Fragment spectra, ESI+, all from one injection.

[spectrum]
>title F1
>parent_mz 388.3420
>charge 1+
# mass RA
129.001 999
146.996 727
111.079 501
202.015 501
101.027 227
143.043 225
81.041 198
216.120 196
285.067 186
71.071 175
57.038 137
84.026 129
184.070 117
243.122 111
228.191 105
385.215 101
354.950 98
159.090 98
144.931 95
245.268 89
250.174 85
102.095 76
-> Best ion formula, uncertain: C22H46NO4+. A better scan would help confirm this. Much of the strong signal is not assigned to this ion. Retention time: 11.0 min.

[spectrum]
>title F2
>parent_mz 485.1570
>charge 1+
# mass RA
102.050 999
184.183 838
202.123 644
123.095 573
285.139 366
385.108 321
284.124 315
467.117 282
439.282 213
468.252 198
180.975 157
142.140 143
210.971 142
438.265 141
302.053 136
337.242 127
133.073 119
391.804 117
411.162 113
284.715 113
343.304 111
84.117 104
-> No confident match or formula. Retention time: 11.1 min.

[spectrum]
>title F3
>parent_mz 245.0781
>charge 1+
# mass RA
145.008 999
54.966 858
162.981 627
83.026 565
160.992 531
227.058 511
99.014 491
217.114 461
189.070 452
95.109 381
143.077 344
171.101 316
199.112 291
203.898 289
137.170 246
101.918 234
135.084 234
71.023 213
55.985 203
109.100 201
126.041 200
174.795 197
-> Best ion formula, uncertain: C12H14NaO4+. A better scan would help confirm this. Much of the strong signal is not assigned to this ion. Retention time: 11.1 min.

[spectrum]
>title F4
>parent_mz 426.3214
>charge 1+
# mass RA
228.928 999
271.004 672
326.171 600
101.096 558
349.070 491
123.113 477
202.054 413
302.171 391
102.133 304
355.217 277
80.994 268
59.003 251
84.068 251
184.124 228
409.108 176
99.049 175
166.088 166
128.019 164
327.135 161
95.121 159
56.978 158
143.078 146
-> Best ion formula, uncertain: C24H44NO5+. Much of the strong signal is not assigned to this ion. Retention time: 11.0 min.

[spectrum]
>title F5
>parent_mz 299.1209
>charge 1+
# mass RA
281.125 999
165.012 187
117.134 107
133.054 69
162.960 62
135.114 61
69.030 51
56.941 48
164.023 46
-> Ion formula C17H19N2OS+; adduct and structure open. A better scan would help confirm this. Much of the strong signal is not assigned to this ion. Retention time: 11.1 min.

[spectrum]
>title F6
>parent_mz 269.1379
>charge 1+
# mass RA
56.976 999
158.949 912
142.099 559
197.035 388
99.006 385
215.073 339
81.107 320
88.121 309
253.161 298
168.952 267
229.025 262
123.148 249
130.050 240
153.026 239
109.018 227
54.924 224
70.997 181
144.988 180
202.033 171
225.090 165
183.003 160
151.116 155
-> No confident match or formula. Retention time: 11.0 min.

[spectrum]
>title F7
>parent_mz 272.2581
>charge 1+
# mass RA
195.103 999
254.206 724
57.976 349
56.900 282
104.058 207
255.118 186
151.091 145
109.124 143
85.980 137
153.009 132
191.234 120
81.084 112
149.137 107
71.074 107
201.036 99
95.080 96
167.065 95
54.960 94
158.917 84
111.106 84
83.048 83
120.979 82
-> Best ion formula, uncertain: C16H34NO2+. Much of the strong signal is not assigned to this ion. Retention time: 11.0 min.

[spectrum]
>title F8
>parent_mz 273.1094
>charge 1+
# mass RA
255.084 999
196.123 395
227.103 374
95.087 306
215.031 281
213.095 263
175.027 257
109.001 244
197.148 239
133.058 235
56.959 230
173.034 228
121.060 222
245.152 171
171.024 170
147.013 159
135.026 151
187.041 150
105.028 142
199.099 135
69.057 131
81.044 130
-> Losses from the precursor: CH2O2 to 227.103. Retention time: 11.1 min.

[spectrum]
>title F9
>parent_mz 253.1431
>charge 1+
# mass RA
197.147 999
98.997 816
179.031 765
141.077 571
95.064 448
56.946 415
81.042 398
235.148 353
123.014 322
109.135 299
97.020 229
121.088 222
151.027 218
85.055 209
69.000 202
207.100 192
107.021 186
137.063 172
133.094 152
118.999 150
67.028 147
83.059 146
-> Losses from the precursor: C2H6O to 207.100. Retention time: 11.0 min.

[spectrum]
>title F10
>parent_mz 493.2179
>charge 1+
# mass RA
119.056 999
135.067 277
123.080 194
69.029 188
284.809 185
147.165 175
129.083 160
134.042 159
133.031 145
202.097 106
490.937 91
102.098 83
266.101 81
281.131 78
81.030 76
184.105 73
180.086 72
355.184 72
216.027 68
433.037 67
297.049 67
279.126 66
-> Unassigned. Retention time: 11.0 min.

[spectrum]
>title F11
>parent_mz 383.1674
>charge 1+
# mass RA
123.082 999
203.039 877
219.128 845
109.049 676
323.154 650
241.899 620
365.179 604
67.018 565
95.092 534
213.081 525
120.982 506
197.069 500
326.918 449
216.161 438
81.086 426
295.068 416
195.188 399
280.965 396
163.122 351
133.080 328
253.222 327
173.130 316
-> Not annotated. Retention time: 11.0 min.

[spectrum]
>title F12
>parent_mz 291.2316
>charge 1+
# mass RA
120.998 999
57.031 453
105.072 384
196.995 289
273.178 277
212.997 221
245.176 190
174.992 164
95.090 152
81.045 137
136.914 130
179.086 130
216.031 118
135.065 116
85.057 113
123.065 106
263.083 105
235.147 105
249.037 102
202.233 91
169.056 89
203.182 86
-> Best ion formula, uncertain: C19H31O2+. A better scan would help confirm this. Much of the strong signal is not assigned to this ion. Retention time: 11.1 min.

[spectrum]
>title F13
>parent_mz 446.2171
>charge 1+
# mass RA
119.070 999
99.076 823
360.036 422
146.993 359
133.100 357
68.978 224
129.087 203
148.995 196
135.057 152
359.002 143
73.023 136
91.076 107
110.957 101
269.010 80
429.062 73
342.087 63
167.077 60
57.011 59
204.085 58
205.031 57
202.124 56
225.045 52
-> Best ion formula, uncertain: C24H32NO7+. A better scan would help confirm this. Much of the strong signal is not assigned to this ion. Retention time: 11.0 min.

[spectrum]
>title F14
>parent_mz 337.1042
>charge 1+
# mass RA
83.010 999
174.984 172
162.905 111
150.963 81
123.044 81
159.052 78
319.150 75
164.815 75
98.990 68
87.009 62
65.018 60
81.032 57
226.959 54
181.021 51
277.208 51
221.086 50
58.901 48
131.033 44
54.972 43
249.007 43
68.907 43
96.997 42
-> Best ion formula, uncertain: C18H18NaO5+. Estimated probability 0.54. Retention time: 11.1 min.
Peak formulas, by exact mass: 150.963 C4NaO5+ loss of C14H18; 131.033 C5H7O4+; 123.044 C7H7O2+; 83.010 C2H4NaO2+

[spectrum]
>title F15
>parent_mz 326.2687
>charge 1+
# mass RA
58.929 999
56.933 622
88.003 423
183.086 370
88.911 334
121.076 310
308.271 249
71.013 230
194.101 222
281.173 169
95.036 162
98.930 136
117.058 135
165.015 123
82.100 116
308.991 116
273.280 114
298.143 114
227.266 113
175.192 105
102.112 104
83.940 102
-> No confident match or formula. Retention time: 11.0 min.

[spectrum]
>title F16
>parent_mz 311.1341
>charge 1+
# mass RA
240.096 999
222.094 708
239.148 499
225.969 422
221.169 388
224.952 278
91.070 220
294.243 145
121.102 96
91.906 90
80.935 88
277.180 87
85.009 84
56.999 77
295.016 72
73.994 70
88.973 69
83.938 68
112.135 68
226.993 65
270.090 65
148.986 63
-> Reads as siloxane background ion. A better scan would help confirm this. Estimated probability 0.93. Retention time: 11.0 min.

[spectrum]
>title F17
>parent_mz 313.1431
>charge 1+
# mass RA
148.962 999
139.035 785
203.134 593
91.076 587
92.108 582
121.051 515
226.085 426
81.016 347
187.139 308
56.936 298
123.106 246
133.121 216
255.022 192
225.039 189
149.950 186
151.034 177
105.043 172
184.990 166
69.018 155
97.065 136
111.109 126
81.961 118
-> Not annotated. Retention time: 11.0 min.

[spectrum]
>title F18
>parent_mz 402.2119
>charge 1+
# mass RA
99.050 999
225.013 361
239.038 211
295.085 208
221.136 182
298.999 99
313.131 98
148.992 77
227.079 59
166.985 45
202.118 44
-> Reads as siloxane background ion. A better scan would help confirm this. Estimated probability 0.93. Retention time: 11.0 min.

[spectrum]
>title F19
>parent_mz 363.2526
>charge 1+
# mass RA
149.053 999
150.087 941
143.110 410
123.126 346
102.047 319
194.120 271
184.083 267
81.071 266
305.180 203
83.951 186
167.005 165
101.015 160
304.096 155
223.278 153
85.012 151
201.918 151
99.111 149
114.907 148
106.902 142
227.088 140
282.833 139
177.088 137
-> Best ion formula, uncertain: C22H35O4+. Much of the strong signal is not assigned to this ion. Retention time: 11.1 min.

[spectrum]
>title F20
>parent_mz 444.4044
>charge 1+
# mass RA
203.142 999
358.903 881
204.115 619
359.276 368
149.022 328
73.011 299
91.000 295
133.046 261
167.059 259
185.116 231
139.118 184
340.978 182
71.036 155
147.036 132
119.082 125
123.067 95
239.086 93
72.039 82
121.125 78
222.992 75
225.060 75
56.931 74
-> Best ion formula, uncertain: C26H54NO4+. Much of the strong signal is not assigned to this ion. Retention time: 11.0 min.

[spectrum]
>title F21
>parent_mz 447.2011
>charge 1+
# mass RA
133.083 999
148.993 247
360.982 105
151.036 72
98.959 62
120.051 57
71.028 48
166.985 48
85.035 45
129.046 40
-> Best ion formula, uncertain: C24H31O8+. A better scan would help confirm this. Much of the strong signal is not assigned to this ion. Retention time: 11.0 min.

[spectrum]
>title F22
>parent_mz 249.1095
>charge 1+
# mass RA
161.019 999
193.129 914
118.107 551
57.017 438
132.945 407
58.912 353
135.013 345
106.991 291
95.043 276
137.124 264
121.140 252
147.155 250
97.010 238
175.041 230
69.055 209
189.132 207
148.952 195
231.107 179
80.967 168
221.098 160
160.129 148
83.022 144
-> Best ion formula, uncertain: C12H18NaO4+. This ion alone may not settle the call. Much of the strong signal is not assigned to this ion. Retention time: 11.1 min.

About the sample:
Organism or sample type: Homo sapiens
Instrument: Orbitrap Eclipse
Material: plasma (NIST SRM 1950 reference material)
Method: MS/MS in quadrupole linear ion trap
Project: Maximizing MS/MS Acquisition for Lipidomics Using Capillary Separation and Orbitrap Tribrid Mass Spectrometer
